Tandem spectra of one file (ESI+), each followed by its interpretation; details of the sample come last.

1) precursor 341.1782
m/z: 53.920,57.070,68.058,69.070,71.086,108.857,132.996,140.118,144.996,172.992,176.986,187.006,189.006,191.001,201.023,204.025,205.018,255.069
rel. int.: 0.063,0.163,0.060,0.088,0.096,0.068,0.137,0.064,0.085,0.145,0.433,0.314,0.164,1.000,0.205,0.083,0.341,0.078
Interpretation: Fragments with one fitting formula: 71.086 C5H11+, 69.070 C5H9+, 57.070 C4H9+. RT 498 s.

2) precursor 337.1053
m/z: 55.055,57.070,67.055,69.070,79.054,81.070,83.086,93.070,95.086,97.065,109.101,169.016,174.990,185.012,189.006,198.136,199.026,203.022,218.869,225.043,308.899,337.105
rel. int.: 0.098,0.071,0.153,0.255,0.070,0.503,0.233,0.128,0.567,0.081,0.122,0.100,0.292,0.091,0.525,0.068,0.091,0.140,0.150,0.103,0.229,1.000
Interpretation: C18H18NaO5+; most likely C18H18O5 as [M+Na]+. No structure assigned. This scan alone may not settle the call. RT 492 s.
Annotated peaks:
- 337.105: C18H18NaO5+ precursor
- 109.101: C8H13+
- 97.065: C6H9O+
- 95.086: C7H11+
- 93.070: C7H9+
- 83.086: C6H11+
- 81.070: C6H9+
- 79.054: C6H7+
- 69.070: C5H9+
- 67.055: C5H7+
- 57.070: C4H9+
- 55.055: C4H7+

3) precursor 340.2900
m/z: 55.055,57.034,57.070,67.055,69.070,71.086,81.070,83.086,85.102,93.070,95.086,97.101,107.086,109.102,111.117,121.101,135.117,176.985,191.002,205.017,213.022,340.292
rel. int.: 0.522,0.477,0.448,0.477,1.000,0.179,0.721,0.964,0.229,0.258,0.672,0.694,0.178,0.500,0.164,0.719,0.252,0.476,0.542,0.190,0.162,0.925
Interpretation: Fragments with one fitting formula: 135.117 C10H15+, 121.101 C9H13+, 111.117 C8H15+, 109.102 C8H13+, 107.086 C8H11+, 97.101 C7H13+, 95.086 C7H11+, 93.070 C7H9+, 85.102 C6H13+, 83.086 C6H11+, 81.070 C6H9+, 71.086 C5H11+, 69.070 C5H9+, 67.055 C5H7+, 57.070 C4H9+, 57.034 C3H5O+, 55.055 C4H7+. RT 481 s.

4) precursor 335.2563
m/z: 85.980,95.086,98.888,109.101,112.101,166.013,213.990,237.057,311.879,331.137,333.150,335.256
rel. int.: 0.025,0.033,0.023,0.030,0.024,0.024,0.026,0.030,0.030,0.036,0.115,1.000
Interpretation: The ion is C19H36NaO3+. Another ion of the same compound would help confirm this. RT 488 s.

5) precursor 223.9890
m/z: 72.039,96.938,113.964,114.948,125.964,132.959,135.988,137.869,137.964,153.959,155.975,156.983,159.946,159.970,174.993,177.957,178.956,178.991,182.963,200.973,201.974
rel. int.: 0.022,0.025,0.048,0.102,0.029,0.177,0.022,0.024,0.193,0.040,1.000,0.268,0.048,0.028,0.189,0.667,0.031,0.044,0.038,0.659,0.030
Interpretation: Likely inorganic or metal-containing ion. RT 491 s.

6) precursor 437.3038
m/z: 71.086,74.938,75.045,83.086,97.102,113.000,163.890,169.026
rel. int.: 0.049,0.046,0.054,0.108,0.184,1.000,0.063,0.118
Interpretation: C22H46O6P+; most likely C22H45O6P as [M+H]+. No structure assigned. This scan alone may not settle the call. RT 484 s.
Ranked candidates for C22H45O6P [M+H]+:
- CCCCCCCCC=CCCCCCCCCOCC(O)COP(=O)(O)OC (in silico) (0.13)
- not listed (0.87)
Annotated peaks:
- 169.026: C4H10O5P+
- 113.000: CH6O4P+
- 97.102: C7H13+
- 83.086: C6H11+
- 75.045: C3H7O2+
- 71.086: C5H11+

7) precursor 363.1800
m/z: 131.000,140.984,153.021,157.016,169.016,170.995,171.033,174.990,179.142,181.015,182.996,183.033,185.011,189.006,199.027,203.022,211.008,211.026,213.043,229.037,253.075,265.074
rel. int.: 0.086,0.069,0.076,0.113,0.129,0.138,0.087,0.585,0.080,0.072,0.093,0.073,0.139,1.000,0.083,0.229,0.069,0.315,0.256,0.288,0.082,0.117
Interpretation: Likely metal adduct ion. RT 485 s.

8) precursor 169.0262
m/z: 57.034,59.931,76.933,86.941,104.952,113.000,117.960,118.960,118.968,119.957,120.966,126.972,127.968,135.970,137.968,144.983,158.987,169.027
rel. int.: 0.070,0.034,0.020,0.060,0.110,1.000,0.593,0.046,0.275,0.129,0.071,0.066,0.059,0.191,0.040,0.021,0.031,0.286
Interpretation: The ion is C4H10O5P+. This scan alone may not settle the call. Some main peaks are unassigned, so the spectrum may be mixed. RT 481 s.

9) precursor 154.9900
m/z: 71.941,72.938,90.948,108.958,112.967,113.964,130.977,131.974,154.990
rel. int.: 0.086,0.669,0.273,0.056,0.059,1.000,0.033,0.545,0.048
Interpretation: Likely inorganic or metal-containing ion. RT 489 s.

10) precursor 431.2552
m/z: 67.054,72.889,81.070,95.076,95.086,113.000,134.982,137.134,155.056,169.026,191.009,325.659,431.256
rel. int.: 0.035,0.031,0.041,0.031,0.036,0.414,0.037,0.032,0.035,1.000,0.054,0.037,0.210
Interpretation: Tentative composition C20H41NaO6P+. This scan alone may not settle the call. RT 501 s.
Annotated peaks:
- 431.256: C20H41NaO6P+ precursor
- 191.009: C4H9NaO5P+
- 81.070: C6H9+

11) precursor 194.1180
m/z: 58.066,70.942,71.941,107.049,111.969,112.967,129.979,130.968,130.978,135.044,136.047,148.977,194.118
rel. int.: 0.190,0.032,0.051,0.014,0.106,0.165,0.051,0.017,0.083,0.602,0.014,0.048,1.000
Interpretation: C11H16NO2+; most likely C11H16NO2 as [M]+. No structure assigned. RT 481 s.
Ranked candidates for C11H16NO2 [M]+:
- (4-carboxyphenyl)methyl-trimethylazanium, C[N+](C)(C)Cc1ccc(C(=O)O)cc1 (0.51)
- not listed (0.49)
Annotated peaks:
- 194.118: C11H16NO2+ precursor
- 135.044: C8H7O2+ (C3H9N lost)
- 58.066: C3H8N+

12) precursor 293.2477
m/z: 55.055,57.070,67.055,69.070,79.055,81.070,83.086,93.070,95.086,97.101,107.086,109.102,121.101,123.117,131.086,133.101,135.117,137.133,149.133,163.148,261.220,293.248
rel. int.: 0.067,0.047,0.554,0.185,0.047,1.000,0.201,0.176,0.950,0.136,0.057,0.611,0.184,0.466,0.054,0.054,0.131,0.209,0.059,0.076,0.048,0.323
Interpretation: A weak lead: FA 18:3 methyl ester, C19H32O2, [M+H]+. RT 505 s.
Annotated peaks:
- 293.248: C19H33O2+ precursor
- 163.148: C12H19+
- 149.133: C11H17+
- 137.133: C10H17+
- 135.117: C10H15+
- 133.101: C10H13+
- 131.086: C10H11+
- 123.117: C9H15+
- 121.101: C9H13+
- 109.102: C8H13+
- 107.086: C8H11+
- 97.101: C7H13+
- 95.086: C7H11+
- 93.070: C7H9+
- 83.086: C6H11+
- 81.070: C6H9+
- 79.055: C6H7+
- 69.070: C5H9+
- 67.055: C5H7+
- 57.070: C4H9+
- 55.055: C4H7+

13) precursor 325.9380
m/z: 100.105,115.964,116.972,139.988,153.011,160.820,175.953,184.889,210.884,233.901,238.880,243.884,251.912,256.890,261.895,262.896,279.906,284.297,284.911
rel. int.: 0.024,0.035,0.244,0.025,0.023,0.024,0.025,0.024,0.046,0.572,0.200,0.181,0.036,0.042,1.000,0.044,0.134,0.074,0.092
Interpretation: Likely inorganic or metal-containing ion. RT 506 s.

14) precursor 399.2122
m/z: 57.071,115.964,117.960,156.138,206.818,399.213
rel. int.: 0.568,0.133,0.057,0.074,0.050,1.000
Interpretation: Fragments with one fitting formula: 57.071 C4H9+. Candidate ion formulas, none certain: C19H31N2O7+, score 0.10. RT 485 s.

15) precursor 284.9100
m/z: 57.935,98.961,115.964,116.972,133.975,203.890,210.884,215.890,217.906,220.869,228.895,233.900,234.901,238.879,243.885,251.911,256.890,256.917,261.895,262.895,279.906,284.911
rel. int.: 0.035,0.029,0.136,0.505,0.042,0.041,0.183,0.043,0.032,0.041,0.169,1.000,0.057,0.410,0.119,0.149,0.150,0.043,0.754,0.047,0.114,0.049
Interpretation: Likely inorganic or metal-containing ion. RT 490 s.

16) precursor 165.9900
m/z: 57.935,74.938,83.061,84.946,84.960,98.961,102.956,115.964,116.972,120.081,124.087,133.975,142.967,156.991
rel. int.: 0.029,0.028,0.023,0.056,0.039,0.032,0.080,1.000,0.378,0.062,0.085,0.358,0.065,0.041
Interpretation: Likely inorganic or metal-containing ion. RT 494 s.

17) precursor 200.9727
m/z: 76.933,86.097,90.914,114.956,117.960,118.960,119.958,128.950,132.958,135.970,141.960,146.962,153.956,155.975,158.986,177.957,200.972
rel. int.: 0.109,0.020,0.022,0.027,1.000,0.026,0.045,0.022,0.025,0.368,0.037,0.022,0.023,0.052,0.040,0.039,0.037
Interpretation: Likely inorganic or metal-containing ion. RT 504 s.

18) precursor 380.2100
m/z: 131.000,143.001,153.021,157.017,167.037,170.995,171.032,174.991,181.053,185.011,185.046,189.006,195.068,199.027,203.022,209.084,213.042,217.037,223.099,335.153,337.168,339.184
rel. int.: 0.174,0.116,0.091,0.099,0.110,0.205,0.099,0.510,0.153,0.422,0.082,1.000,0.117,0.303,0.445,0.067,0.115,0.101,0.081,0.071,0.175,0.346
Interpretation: Likely metal adduct ion. RT 498 s.

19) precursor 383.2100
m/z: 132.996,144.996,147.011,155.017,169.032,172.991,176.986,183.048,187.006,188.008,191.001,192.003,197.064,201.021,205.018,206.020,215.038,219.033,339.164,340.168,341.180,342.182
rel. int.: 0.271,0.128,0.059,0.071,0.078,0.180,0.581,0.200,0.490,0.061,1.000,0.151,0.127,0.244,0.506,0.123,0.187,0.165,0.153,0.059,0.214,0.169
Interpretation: Candidate ion formulas, none certain: C17H35O7S+, score 0.75. The first would be C17H34O7S as [M+H]+. Under C17H35O7S+: assigned ions: 205.018 C7H9O5S+, 201.021 C8H9O4S+, 197.064 C10H13O2S+, 191.001 C6H7O5S+, 187.006 C7H7O4S+, 183.048 C9H11O2S+, 176.986 C5H5O5S+, 172.991 C6H5O4S+, 169.032 C8H9O2S+, 155.017 C7H7O2S+, 147.011 C5H7O3S+, 144.996 C5H5O3S+, 132.996 C4H5O3S+. RT 499 s.

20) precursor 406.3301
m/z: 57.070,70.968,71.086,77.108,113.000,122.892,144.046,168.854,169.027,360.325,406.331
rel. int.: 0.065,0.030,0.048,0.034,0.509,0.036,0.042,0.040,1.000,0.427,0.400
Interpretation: Tentative composition C23H45NNaO3+. This scan alone may not settle the call. RT 497 s.

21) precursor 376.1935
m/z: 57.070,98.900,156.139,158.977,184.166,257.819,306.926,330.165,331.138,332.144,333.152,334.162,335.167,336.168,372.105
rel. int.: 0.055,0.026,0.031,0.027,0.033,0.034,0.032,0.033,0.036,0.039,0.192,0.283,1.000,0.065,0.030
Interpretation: Fragments with one fitting formula: 57.070 C4H9+. Candidate ion formulas, none certain: C21H30NO3S+, score 0.15. RT 486 s.

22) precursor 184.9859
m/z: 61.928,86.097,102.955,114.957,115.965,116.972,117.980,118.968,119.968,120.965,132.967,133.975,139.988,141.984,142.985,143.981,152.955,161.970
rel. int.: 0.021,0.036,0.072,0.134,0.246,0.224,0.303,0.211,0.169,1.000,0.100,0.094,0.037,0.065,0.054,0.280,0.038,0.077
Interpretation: Likely inorganic or metal-containing ion. RT 494 s.

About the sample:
Source: Mus musculus
Instrument: Q Exactive
Method: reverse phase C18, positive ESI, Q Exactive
Extract: methanol-water (1:1)
Project: ABX 3D Mouse Plates 1-16
Accession: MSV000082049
